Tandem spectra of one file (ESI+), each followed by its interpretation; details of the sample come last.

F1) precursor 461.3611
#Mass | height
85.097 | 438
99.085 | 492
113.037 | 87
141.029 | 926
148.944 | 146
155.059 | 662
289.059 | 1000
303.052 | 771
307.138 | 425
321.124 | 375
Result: Best ion formula, uncertain: C29H49O4+. This scan alone may not settle the call. Much of the strong signal is not assigned to this ion. RT 16.2 min.

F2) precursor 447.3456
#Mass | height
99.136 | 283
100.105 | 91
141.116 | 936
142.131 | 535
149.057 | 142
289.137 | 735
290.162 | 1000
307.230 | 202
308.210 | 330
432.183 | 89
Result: Best ion formula, uncertain: C28H47O4+. This scan alone may not settle the call. Much of the strong signal is not assigned to this ion. RT 16.2 min.

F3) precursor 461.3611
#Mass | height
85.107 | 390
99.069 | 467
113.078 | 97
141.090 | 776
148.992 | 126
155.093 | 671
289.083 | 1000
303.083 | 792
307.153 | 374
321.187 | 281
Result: Best ion formula, uncertain: C29H49O4+. This scan alone may not settle the call. Much of the strong signal is not assigned to this ion. RT 16.4 min.

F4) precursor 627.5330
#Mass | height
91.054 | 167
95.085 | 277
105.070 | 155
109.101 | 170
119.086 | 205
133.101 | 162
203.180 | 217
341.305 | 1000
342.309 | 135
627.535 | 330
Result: Best ion formula, uncertain: C41H71O4+. RT 16.8 min.
Peak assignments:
  627.535: C41H71O4+ (precursor)
  341.305: C21H41O3+
  203.180: C15H23+
  133.101: C10H13+
  119.086: C9H11+
  109.101: C8H13+
  105.070: C8H9+
  95.085: C7H11+
  91.054: C7H7+

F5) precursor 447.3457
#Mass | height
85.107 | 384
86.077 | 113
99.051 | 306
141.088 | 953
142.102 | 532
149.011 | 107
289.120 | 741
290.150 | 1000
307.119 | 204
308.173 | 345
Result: Best ion formula, uncertain: C28H47O4+. Much of the strong signal is not assigned to this ion. RT 16.8 min.

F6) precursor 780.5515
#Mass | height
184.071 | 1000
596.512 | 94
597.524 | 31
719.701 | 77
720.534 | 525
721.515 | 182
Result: Best ion formula, uncertain: C44H79NO8P+. RT 16.9 min.

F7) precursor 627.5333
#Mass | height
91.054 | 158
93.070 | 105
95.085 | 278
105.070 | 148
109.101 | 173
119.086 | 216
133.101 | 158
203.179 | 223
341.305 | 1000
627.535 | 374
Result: Best ion formula, uncertain: C41H71O4+. RT 16.9 min.
Peak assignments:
  627.535: C41H71O4+ (precursor)
  341.305: C21H41O3+
  203.179: C15H23+
  133.101: C10H13+
  119.086: C9H11+
  109.101: C8H13+
  105.070: C8H9+
  95.085: C7H11+
  93.070: C7H9+
  91.054: C7H7+

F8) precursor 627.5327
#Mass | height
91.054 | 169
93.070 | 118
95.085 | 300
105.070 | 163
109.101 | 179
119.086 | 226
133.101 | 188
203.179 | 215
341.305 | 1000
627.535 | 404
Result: Best ion formula, uncertain: C41H71O4+. RT 17.0 min.
Peak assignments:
  627.535: C41H71O4+ (precursor)
  341.305: C21H41O3+
  203.179: C15H23+
  133.101: C10H13+
  119.086: C9H11+
  109.101: C8H13+
  105.070: C8H9+
  95.085: C7H11+
  93.070: C7H9+
  91.054: C7H7+

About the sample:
Source: Homo sapiens
Mass spectrometer: LTQ Velos ETD
Sample: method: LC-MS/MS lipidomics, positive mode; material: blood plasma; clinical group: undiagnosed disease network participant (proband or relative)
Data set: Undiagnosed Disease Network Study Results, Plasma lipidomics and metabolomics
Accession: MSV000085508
